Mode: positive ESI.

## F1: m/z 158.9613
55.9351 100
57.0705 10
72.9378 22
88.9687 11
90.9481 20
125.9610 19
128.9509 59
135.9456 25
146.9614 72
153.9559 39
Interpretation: Reads as inorganic or metal-containing ion. Confidence 0.80. RT = 2.3 min

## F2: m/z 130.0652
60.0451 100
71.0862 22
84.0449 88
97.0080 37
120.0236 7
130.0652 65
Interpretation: Best ion formula, uncertain: C9H8N+. A better scan would help confirm this. Some main peaks are unassigned, so the spectrum may be mixed. RT = 2.1 min

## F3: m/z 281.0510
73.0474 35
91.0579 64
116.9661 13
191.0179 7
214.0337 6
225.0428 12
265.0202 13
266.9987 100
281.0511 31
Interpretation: Reads as siloxane background ion. Confidence 0.95. RT = 2.4 min

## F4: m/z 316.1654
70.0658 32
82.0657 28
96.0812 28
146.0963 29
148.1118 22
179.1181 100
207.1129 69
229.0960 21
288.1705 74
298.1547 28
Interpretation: Ion C17H22N3O3+, likely [M+H]+ of C17H21N3O3; structure open. Confidence 0.76. RT = 2.3 min.
Peaks:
m/z 298.1547 C17H20N3O2+
m/z 288.1705 C16H22N3O2+
m/z 207.1129 C11H15N2O2+
m/z 179.1181 C10H15N2O+
m/z 148.1118 C10H14N+
m/z 146.0963 C10H12N+
m/z 96.0812 C6H10N+
m/z 82.0657 C5H8N+
m/z 70.0658 C4H8N+

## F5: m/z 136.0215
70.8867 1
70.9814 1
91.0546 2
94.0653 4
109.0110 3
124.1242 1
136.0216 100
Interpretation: Best ion formula, uncertain: C7H6NS+. RT = 2.3 min

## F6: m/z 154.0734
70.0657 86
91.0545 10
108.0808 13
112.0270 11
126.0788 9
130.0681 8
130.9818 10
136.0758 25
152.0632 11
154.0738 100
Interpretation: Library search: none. No formula scored well. Losses from the precursor: CO to 126.0788, C3H6 to 112.0270. By mass alone: 108.0808 C7H10N+. RT = 2.3 min

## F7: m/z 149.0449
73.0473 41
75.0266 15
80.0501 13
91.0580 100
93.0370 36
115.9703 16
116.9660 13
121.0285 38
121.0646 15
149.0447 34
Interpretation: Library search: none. No formula scored well. By mass alone: 80.0501 C5H6N+. RT = 2.6 min

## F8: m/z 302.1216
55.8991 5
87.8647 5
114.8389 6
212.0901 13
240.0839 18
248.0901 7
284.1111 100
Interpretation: Best ion formula, uncertain: C16H17N2O4+. The selected precursor is its M+1 isotope peak. RT = 2.3 min

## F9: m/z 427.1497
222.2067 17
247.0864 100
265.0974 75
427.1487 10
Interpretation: Best ion formula, uncertain: C22H23N2O7+. Confidence 0.71. RT = 2.2 min.
Peaks:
m/z 427.1487 C22H23N2O7+ (precursor)
m/z 265.0974 C16H13N2O2+
m/z 247.0864 C16H11N2O+

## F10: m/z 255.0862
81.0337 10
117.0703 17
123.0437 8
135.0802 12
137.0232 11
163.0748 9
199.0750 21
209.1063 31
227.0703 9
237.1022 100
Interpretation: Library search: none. No formula scored well. By mass alone: 137.0232 C7H5O3+, 117.0703 C9H9+, 81.0337 C5H5O+. RT = 2.1 min

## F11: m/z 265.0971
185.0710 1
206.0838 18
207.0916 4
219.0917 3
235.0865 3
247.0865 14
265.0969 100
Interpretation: Likely Perlolyrine, OCc1ccc(-c2nccc3c2[nH]c2ccccc23)o1 (C16H12N2O2, [M+H]+). Confidence 0.74. RT = 2.4 min.
Ranked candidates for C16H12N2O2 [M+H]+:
Perlolyrine, OCc1ccc(-c2nccc3c2[nH]c2ccccc23)o1, p=0.74
not listed, p=0.26
Peaks:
m/z 265.0969 C16H13N2O2+ (precursor)
m/z 247.0865 C16H11N2O+
m/z 235.0865 C15H11N2O+
m/z 219.0917 C15H11N2+
m/z 207.0916 C14H11N2+
m/z 206.0838 C14H10N2+•
m/z 185.0710 C11H9N2O+

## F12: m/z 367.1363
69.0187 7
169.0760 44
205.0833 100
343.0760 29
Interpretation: Best ion formula, uncertain: C16H24NaO8+. Confidence 0.81. RT = 2.2 min.
Peaks:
m/z 205.0833 C10H14NaO3+

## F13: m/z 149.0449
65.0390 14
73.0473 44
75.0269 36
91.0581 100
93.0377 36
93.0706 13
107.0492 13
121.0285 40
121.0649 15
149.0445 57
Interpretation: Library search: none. No formula scored well. RT = 2.2 min

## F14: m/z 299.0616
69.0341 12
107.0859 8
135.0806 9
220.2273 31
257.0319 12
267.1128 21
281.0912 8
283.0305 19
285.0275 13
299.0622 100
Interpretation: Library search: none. No formula scored well. RT = 2.5 min

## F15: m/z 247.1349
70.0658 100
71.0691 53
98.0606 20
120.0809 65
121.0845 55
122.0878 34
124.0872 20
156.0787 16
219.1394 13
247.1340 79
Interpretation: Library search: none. No formula scored well. Losses from the precursor: CO to 219.1394. By mass alone: 124.0872 C6H10N3+. RT = 2.3 min

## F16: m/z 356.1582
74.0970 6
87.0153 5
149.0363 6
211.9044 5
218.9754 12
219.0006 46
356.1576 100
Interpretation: The ion is C17H23N3NaO4+. This ion alone may not settle the call. RT = 2.3 min

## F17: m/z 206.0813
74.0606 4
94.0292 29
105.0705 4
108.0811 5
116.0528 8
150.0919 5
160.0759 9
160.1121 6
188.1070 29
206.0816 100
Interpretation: Best ion formula, uncertain: C11H12NO3+. Confidence 0.66. RT = 2.6 min.
Peaks:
m/z 206.0816 C11H12NO3+ (precursor)
m/z 160.0759 C10H10NO+
m/z 150.0919 C9H12NO+
m/z 108.0811 C7H10N+
m/z 105.0705 C8H9+
m/z 94.0292 C5H4NO+
m/z 74.0606 C3H8NO+

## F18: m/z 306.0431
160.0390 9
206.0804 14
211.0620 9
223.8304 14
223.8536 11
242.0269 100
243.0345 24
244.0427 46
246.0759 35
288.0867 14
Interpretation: Ion C14H12NO5S+, likely [M+H]+ of C14H11NO5S; structure open. Confidence 0.85. RT = 2.6 min.
Peaks:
m/z 246.0759 C13H12NO4+
m/z 244.0427 C13H10NO2S+
m/z 243.0345 C13H9NO2S+•
m/z 242.0269 C13H8NO2S+
m/z 160.0390 C9H6NO2+

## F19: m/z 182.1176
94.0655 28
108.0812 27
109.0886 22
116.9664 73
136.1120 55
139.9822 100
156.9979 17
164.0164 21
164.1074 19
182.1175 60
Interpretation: The ion is C10H16NO2+. RT = 2.4 min

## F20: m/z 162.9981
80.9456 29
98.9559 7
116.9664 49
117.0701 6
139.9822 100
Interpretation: Reads as inorganic or metal-containing ion. Confidence 0.80. RT = 2.4 min

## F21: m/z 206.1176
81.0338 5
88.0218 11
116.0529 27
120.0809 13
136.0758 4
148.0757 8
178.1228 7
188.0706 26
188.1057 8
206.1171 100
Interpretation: The ion is C12H16NO2+. A better scan would help confirm this. RT = 2.7 min

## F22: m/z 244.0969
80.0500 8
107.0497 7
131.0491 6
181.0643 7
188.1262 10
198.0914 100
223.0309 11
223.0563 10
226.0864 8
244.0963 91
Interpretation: Ion C14H14NO3+, likely [M+H]+ of C14H13NO3; structure open. Confidence 0.82. RT = 2.2 min.
Peaks:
m/z 244.0963 C14H14NO3+ (precursor)
m/z 226.0864 C14H12NO2+
m/z 198.0914 C13H12NO+
m/z 181.0643 C13H9O+
m/z 131.0491 C9H7O+
m/z 107.0497 C7H7O+
m/z 80.0500 C5H6N+

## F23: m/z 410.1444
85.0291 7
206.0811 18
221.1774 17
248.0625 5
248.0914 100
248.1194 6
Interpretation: Ion C19H24NO9+, likely [M+H]+ of C19H23NO9; structure open. Confidence 0.86. RT = 2.4 min.
Peaks:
m/z 248.0914 C13H14NO4+
m/z 206.0811 C11H12NO3+
m/z 85.0291 C4H5O2+

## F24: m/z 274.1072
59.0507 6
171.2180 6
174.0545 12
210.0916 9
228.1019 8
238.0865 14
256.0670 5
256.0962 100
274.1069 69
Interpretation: Ion C15H16NO4+, likely [M+H]+ of C15H15NO4; structure open. RT = 2.7 min

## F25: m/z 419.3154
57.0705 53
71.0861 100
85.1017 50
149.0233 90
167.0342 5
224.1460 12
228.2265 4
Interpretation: Ion C26H43O4+, likely [M+H]+ of C26H42O4; structure open. Likely class: Benzene and substituted derivatives. Confidence 0.97. RT = 2.4 min.
Ranked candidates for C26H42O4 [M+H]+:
Diisononyl phthalate, CC(C)CCCCCCOC(=O)c1ccccc1C(=O)OCCCCCCC(C)C, p=0.30
Bis(3,5,5-trimethylhexyl) phthalate, CC(CCOC(=O)c1ccccc1C(=O)OCCC(C)CC(C)(C)C)CC(C)(C)C, p=0.05
bis(2,4-dimethylheptyl) benzene-1,2-dicarboxylate, CCCC(C)CC(C)COC(=O)c1ccccc1C(=O)OCC(C)CC(C)CCC, p=0.03
not listed, p=0.62
Peaks:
m/z 167.0342 C8H7O4+
m/z 149.0233 C8H5O3+
m/z 85.1017 C6H13+
m/z 71.0861 C5H11+
m/z 57.0705 C4H9+

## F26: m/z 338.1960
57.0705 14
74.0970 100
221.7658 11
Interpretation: Best ion formula, uncertain: C18H28NO5+. Confidence 0.71. RT = 2.2 min.
Peaks:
m/z 74.0970 C4H12N+
m/z 57.0705 C4H9+

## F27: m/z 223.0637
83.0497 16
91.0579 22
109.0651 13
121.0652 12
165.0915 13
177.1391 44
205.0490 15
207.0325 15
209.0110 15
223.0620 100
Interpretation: Reads as siloxane background ion. A better scan would help confirm this. Confidence 0.93. RT = 2.3 min

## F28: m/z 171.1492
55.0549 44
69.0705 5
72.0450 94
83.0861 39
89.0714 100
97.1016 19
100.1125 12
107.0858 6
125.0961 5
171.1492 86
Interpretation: Ion C9H19N2O+, likely [M+H]+ of C9H18N2O; structure open. Confidence 0.90. RT = 2.7 min.
Ranked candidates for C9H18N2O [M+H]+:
3-Cyclohexyl-1,1-dimethylurea, CN(C)C(=O)NC1CCCCC1, p=0.48
not listed, p=0.52
Peaks:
m/z 171.1492 C9H19N2O+ (precursor)
m/z 125.0961 C8H13O+
m/z 107.0858 C8H11+
m/z 100.1125 C6H14N+
m/z 97.1016 C7H13+
m/z 89.0714 C3H9N2O+
m/z 83.0861 C6H11+
m/z 72.0450 C3H6NO+
m/z 69.0705 C5H9+
m/z 55.0549 C4H7+

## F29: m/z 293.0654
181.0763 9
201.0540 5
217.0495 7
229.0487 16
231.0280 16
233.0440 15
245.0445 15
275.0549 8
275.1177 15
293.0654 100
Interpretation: Ion C14H13O7+, likely [M+H]+ of C14H12O7; structure open. RT = 2.5 min

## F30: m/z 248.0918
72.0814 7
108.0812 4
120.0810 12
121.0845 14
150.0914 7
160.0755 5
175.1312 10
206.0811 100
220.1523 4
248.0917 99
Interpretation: Best ion formula, uncertain: C13H14NO4+. Confidence 0.73. RT = 2.7 min.
Peaks:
m/z 248.0917 C13H14NO4+ (precursor)
m/z 206.0811 C11H12NO3+
m/z 160.0755 C10H10NO+
m/z 150.0914 C9H12NO+
m/z 120.0810 C8H10N+
m/z 108.0812 C7H10N+

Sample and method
Listed for the study as a whole: Botrytis cinerea, Bacillus subtilis
Mass spectrometer: Q Exactive HF
Method: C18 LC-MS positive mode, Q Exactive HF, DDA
Title: Botrytis-Bacillus - Interaction
Tags: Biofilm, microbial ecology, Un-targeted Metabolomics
